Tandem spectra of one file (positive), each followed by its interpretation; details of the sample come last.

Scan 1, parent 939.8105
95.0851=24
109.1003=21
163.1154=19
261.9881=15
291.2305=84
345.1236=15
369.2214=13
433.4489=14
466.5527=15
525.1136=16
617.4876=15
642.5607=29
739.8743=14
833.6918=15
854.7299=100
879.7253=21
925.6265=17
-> Ion formula probably C59H107N2O6+. This ion alone may not settle the call. tR 27.7 min.

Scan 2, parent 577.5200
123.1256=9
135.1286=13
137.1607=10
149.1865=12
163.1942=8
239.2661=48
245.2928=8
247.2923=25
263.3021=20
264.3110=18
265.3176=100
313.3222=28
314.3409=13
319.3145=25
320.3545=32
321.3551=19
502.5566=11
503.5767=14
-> Ion formula C37H69O4+; adduct and structure open. This scan alone may not settle the call. tR 27.8 min.

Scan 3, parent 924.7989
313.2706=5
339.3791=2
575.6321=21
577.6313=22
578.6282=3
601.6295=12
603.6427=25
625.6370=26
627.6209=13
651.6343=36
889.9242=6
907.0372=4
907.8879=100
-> Ion formula probably C59H106NO6+. tR 27.6 min.

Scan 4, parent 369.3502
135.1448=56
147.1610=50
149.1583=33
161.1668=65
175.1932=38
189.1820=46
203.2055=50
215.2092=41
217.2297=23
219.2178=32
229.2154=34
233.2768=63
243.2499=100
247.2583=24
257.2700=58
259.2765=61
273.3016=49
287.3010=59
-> Ion formula probably C27H45+. This scan alone may not settle the call. Some main peaks are unassigned, so the spectrum may be mixed. tR 27.9 min.

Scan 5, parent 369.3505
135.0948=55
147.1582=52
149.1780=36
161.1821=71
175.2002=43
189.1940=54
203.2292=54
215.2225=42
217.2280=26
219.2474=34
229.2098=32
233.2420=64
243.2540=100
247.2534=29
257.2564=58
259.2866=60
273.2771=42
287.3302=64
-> Ion formula C27H45+; adduct and structure open. This scan alone may not settle the call. Some main peaks are unassigned, so the spectrum may be mixed. tR 28.1 min.

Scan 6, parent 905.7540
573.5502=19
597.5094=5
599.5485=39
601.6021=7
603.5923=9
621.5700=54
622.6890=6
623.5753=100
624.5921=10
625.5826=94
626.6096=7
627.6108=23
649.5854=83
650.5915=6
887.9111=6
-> Ion formula probably C59H101O6+. This scan alone may not settle the call. tR 28.0 min.

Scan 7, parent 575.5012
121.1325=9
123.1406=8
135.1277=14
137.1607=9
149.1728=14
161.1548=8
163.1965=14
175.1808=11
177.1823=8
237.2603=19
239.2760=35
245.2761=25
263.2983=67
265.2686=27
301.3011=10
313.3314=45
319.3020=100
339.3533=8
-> Ion formula probably C37H67O4+. This scan alone may not settle the call. tR 27.8 min.

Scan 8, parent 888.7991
575.6425=11
577.7299=3
587.6774=4
589.6653=100 = C42H85+
590.3918=2
591.6307=50
601.6364=54
603.6309=37
615.6510=20
617.6193=2
853.9136=6
871.9197=52
-> Ion formula probably C56H106NO6+. (p = 0.78). tR 28.0 min.

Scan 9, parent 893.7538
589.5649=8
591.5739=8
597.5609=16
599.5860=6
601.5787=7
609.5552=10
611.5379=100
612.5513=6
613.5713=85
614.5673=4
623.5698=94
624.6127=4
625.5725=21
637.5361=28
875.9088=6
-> Ion formula C56H102NaO6+; adduct and structure open. This scan alone may not settle the call. tR 28.1 min.

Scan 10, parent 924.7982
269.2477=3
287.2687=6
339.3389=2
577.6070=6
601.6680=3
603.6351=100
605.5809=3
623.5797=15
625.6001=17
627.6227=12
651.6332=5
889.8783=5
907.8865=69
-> Ion formula probably C59H106NO6+. This scan alone may not settle the call. tR 27.7 min.

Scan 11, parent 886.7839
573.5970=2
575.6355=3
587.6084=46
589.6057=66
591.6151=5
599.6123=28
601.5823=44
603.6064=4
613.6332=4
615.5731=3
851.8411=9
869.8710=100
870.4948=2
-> Ion formula probably C56H104NO6+. tR 27.6 min.

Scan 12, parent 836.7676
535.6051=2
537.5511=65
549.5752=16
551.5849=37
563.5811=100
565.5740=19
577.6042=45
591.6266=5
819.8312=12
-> Ion formula probably C52H102NO6+. This scan alone may not settle the call. tR 28.0 min.

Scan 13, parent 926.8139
315.3106=2
577.6289=30 = C40H81O+
579.6287=2
580.6483=4
601.6853=4
603.6304=20
625.6395=9
627.6303=34 = C43H81NO+•
629.6599=9 = C44H85O+
653.6584=22 = C46H85O+
892.0208=8
909.3259=6
909.9469=100
-> Ion formula probably C59H108NO6+. (p = 0.82). tR 28.0 min.

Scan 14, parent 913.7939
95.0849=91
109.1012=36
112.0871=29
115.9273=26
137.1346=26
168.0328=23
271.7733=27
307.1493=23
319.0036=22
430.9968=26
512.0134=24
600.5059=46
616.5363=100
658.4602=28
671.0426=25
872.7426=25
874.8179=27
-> Ion formula probably C57H105N2O6+. This ion alone may not settle the call. tR 27.5 min.

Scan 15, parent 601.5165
93.0696=10 = C7H9+
95.0852=43 = C7H11+
97.1009=14 = C7H13+
107.0853=11 = C8H11+
109.1010=31 = C8H13+
111.1166=7 = C8H15+
121.1011=24 = C9H13+
123.1167=19 = C9H15+
135.1168=24 = C10H15+
137.1325=9 = C10H17+
149.1325=15 = C11H17+
161.1325=7 = C12H17+
163.1482=9 = C12H19+
245.2263=7 = C18H29+
247.2419=8 = C18H31+
263.2368=21 = C18H31O+
265.2524=18 = C18H33O+
601.5187=100 = precursor
-> Likely formula C39H70O5 ([M+H-H2O]+, ion C39H69O4+). (p = 0.85). tR 27.8 min.

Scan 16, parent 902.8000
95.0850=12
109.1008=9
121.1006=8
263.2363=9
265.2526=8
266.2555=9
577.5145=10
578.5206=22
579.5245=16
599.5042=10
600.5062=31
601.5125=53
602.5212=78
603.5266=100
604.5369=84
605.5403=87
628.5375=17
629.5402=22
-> Low-mass fragments fit 121.1006 C9H13+, 109.1008 C8H13+, 95.0850 C7H11+. tR 27.9 min.

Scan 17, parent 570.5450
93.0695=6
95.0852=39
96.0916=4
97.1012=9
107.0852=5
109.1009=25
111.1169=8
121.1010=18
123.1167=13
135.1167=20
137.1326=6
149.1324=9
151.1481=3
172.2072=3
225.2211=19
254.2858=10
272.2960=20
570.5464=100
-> Candidate ion formulas, none certain: C35H72NO4+ (score 0.73, explains 79%). Under C35H72NO4+: assigned ions: 225.2211 C15H29O+, 151.1481 C11H19+, 149.1324 C11H17+, 137.1326 C10H17+, 135.1167 C10H15+, 123.1167 C9H15+, 121.1010 C9H13+, 111.1169 C8H15+, 109.1009 C8H13+, 107.0852 C8H11+, 97.1012 C7H13+, 95.0852 C7H11+, 93.0695 C7H9+. tR 27.7 min.

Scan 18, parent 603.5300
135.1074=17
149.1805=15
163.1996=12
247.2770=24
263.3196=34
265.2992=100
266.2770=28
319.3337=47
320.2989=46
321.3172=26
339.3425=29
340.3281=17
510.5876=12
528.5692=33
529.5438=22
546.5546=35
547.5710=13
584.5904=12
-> Ion formula C39H71O4+; adduct and structure open. This scan alone may not settle the call. tR 27.8 min.

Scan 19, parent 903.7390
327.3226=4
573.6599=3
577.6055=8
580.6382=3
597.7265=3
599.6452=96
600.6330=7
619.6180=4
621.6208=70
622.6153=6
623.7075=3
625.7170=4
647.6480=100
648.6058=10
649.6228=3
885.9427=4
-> Likely formula C57H100O6 ([M+Na]+, ion C57H100NaO6+). This scan alone may not settle the call. (p = 0.90). tR 27.7 min.

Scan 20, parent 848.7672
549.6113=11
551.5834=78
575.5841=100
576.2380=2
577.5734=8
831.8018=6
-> Ion formula C53H102NO6+; adduct and structure open. This scan alone may not settle the call. tR 27.9 min.

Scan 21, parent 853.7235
551.5565=6 = C40H71+
571.5214=7
573.5417=46 = C35H73O5+
575.5774=9 = C39H75O2+
578.5715=3
579.5391=3
597.5180=100 = C38H70NaO3+
598.2607=3
599.5557=5
-> Likely formula C53H98O6 ([M+Na]+, ion C53H98NaO6+). This scan alone may not settle the call. (p = 0.89). tR 27.9 min.

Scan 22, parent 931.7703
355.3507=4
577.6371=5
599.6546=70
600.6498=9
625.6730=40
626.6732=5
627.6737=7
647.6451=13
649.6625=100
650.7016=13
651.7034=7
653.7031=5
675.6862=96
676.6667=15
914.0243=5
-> Ion formula C59H104NaO6+; adduct and structure open. This scan alone may not settle the call. tR 28.0 min.

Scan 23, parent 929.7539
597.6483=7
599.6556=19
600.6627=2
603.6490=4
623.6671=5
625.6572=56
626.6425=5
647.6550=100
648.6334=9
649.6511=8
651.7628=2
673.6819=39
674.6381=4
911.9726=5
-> Ion formula C59H102NaO6+; adduct and structure open. This scan alone may not settle the call. tR 27.6 min.

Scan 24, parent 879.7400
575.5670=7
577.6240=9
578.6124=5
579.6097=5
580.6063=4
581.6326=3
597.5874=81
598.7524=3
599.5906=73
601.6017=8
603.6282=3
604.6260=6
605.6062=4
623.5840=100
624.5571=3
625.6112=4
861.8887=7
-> Ion formula C55H100NaO6+; adduct and structure open. This scan alone may not settle the call. tR 27.8 min.

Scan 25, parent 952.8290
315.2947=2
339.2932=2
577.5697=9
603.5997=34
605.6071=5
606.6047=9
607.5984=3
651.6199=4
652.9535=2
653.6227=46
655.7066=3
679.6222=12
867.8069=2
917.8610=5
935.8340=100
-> Ion formula C61H110NO6+; adduct and structure open. This scan alone may not settle the call. tR 28.0 min.

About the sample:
Organism: Homo sapiens
MS platform: LTQ Velos ETD
Material: blood plasma
Clinical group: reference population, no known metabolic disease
Method: LC-MS/MS lipidomics positive mode
Dataset: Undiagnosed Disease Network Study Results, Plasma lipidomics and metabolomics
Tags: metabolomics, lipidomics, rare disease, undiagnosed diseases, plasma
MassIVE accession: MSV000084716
